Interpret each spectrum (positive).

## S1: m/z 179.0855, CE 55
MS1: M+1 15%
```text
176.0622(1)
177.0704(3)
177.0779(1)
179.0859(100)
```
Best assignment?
Composition C14H11+; not identified further. RT 8.0 min.

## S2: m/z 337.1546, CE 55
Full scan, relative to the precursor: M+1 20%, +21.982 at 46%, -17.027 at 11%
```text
70.0659(44) [C4H8N+]
97.0765(3)
115.0869(34) [C5H11N2O+]
178.0778(48) [C14H10+•]
179.0857(100) [C14H11+]
180.0893(8)
242.0574(3)
304.8759(5)
```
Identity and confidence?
Likely formula C20H20N2O3 ([M+H]+, ion C20H21N2O3+). Likely class: Fluorenes. RT 8.1 min.
Candidates, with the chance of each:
- O=C(NC1CCCNC1=O)OCC1c2ccccc2-c2ccccc21 as [M+H]+ (in silico) (0.16)
- NCCCC(NC(=O)OCC1c2ccccc2-c2ccccc21)C(=O)O as [M+H-H2O]+ (0.12)
- none of these (0.72)

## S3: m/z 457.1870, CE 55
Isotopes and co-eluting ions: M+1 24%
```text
110.0717(8) [C5H8N3+]
178.0779(53) [C14H10+•]
179.0857(100) [C14H11+]
180.0890(9)
```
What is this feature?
Best ion formula, uncertain: C26H25N4O4+. RT 8.0 min.
Candidates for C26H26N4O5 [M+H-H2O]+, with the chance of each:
- O=C(NC(Cc1cnc[nH]1)C(=O)N1CCCC1C(=O)O)OCC1c2ccccc2-c2ccccc21 (0.30)
- none of these (0.70)

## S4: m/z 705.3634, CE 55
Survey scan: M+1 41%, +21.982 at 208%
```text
70.0659(3)
72.0815(13) [C4H10N+]
98.0606(14) [C5H8NO+]
114.0917(23) [C6H12NO+]
115.0869(21) [C5H11N2O+]
157.0975(7) [C7H13N2O2+]
165.0698(4)
178.0779(43) [C14H10+•]
179.0857(100) [C14H11+]
180.0891(11)
202.1457(5)
304.8793(4)
```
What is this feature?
Best ion formula, uncertain: C42H49N4O6+. RT 7.9 min.

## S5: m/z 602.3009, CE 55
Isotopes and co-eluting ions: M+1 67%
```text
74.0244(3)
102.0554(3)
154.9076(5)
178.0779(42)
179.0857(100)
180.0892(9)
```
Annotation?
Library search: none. No confident formula. RT 8.0 min.

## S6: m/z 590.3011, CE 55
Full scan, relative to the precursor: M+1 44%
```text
72.0815(4)
102.0555(3)
178.0779(49) [C14H10+•]
179.0858(100) [C14H11+]
180.0891(9)
190.0026(3)
```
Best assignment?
Best ion formula, uncertain: C37H40N3O4+. RT 8.0 min.
Candidates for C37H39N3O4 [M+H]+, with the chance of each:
- CN(CCCNC(=O)OCC1c2ccccc2-c2ccccc21)CCCNC(=O)OCC1c2ccccc2-c2ccccc21 (in silico) (0.09)
- O=C(NCCCCNCCCNC(=O)OCC1c2ccccc2-c2ccccc21)OCC1c2ccccc2-c2ccccc21 (in silico) (0.05)
- NCCCNCCCCN(C(=O)OCC1c2ccccc2-c2ccccc21)C(=O)OCC1c2ccccc2-c2ccccc21 (0.03)
- none of these (0.83)

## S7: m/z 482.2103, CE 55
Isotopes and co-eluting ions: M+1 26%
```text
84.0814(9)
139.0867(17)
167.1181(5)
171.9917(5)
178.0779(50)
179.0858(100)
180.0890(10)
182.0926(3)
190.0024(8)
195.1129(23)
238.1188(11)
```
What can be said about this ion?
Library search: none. No confident formula. Small ions: 139.0867 C7H11N2O+, 84.0814 C5H10N+. RT 8.0 min.

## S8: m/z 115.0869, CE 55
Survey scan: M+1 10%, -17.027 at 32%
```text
55.0187(33) [C3H3O+ (C2H8N2 lost)]
55.0551(87) [C4H7+ (CH4N2O lost)]
56.0139(32) [C2H2NO+ (C3H9N lost)]
60.0088(23)
60.0454(6) [C2H6NO+ (C3H5N lost)]
68.9864(6)
69.0706(20)
70.0294(33) [C3H4NO+ (C2H7N lost)]
70.0659(65) [C4H8N+ (CH3NO lost)]
71.8812(8)
72.0815(71) [C4H10N+ (HNCO lost)]
74.9381(7)
79.0549(17)
88.0400(46)
96.0812(10)
97.0652(6)
98.0606(100) [C5H8NO+ (NH3 lost)]
115.0870(39) [C5H11N2O+ precursor]
```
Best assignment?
Likely formula C5H10N2O ([M+H]+, ion C5H11N2O+). RT 8.1 min.
Candidates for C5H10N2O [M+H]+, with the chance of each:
- 1,3-diazepan-2-one, O=C1NCCCCN1 (0.30)
- pyrrolidine-1-carboxamide, NC(=O)N1CCCC1 (0.15)
- none of these (0.55)

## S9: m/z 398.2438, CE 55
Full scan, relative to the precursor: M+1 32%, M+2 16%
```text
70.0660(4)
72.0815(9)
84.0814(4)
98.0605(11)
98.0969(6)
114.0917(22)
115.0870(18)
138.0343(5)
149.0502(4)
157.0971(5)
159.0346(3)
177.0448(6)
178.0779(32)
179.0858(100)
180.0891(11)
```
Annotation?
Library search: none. Ranked ion formulas (unconfirmed): C23H32N3O3+ 0.83. Top candidate: [M+H]+ of C23H31N3O3. Assuming C23H32N3O3+: fragments: 179.0858 C14H11+, 157.0971 C7H13N2O2+, 115.0870 C5H11N2O+, 114.0917 C6H12NO+, 98.0969 C6H12N+, 98.0605 C5H8NO+, 72.0815 C4H10N+. RT 8.0 min.

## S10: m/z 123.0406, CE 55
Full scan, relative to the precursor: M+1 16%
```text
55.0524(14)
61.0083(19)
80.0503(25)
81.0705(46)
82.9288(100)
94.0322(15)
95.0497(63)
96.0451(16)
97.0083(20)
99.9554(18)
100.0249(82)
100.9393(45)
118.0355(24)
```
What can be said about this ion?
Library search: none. No confident formula. RT 8.1 min.

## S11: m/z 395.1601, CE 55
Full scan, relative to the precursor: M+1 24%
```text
56.9656(4)
70.0659(16) [C4H8N+]
116.0709(27) [C5H10NO2+]
178.0779(52) [C14H10+•]
179.0857(100) [C14H11+]
180.0891(11)
```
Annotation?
Tentatively O=C(NCC(=O)N1CCCC1C(=O)O)OCC1c2ccccc2-c2ccccc21 or a related isomer (C22H22N2O5, [M+H]+). Likely class: Fluorenes. RT 8.1 min.
Candidates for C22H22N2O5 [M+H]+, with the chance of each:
- O=C(NCC(=O)N1CCCC1C(=O)O)OCC1c2ccccc2-c2ccccc21 (0.57)
- O=C(O)CN(C(=O)CNC(=O)OCC1c2ccccc2-c2ccccc21)C1CC1 (0.03)
- CN(C(=O)CNC(=O)OCC1c2ccccc2-c2ccccc21)C1(C(=O)O)CC1 (0.03)
- C=CCN(CC(=O)O)C(=O)CNC(=O)OCC1c2ccccc2-c2ccccc21 (0.03)
- none of these (0.34)

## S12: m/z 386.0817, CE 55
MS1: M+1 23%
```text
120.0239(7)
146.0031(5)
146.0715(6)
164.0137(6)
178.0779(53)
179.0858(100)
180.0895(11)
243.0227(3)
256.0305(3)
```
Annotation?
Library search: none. Ranked ion formulas (unconfirmed): C15H17FN3O6S+ 0.11. Small ions: 146.0715 C8H8N3+. RT 8.0 min.

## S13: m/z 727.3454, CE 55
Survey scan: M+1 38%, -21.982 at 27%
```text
70.0659(7) [C4H8N+]
84.0814(8) [C5H10N+]
125.0718(4) [C6H9N2O+]
127.0867(4)
153.0999(21) [C6H14N2NaO+]
155.1179(5) [C8H15N2O+]
178.0779(48) [C14H10+•]
179.0859(100) [C14H11+]
180.0894(9)
304.8730(23)
375.1676(35) [C18H23N4O5+]
643.2693(3)
```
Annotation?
Best ion formula, uncertain: C42H48N4NaO6+. RT 7.9 min.
Candidates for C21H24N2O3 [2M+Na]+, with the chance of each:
- O=C(OCC1c2ccccc2-c2ccccc21)N1CCN(CCO)CC1 (0.30)
- none of these (0.70)

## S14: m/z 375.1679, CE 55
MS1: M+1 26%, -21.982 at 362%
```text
65.9658(14)
65.9901(11)
81.0705(11) [C6H9+]
86.8834(10)
89.8699(11)
126.0428(10)
153.0999(26) [C6H14N2NaO+]
178.0779(44) [C14H10+•]
179.0860(100) [C14H11+]
180.0888(11)
209.2271(12)
271.2553(11)
304.8683(14)
375.1699(21) [C21H24N2NaO3+ precursor]
```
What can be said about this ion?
Likely formula C21H24N2O3 ([M+Na]+, ion C21H24N2NaO3+). Likely class: Fluorenes. This ion alone may not settle the call. RT 8.1 min.

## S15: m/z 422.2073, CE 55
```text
70.0659(5) [C4H8N+]
84.0815(9) [C5H10N+]
99.0557(8) [C4H7N2O+]
165.0703(3)
178.0779(67) [C14H10+•]
179.0859(100) [C14H11+]
180.0892(11)
183.1132(5) [C9H15N2O2+]
```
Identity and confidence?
Best ion formula, uncertain: C24H28N3O4+. This ion alone may not settle the call. RT 7.9 min.

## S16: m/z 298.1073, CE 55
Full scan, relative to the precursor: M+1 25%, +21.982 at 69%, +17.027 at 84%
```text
67.0549(5) [C5H7+]
70.0659(4) [C4H8N+]
71.0863(4)
81.0706(6) [C6H9+]
95.0861(4) [C7H11+]
127.0791(3)
130.0654(6) [C9H8N+]
145.0491(4)
178.0778(83) [C14H10+•]
179.0859(100) [C14H11+]
180.0893(10)
237.9644(3)
282.2793(51)
```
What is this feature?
Best ion formula, uncertain: C17H16NO4+. RT 8.0 min.

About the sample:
Organism: Bacteroides thetaiotaomicron
Mass spectrometer: Thermo Q-Exactive HF
Sample: time: 24 h; treatment: 13C-labelled inulin tracer; strain: ATCC 29148; material: microbial cells; method: Fmoc-derivatization-LC-HRMS; sample source: Bacteroides thetaiotaomicron cells
Data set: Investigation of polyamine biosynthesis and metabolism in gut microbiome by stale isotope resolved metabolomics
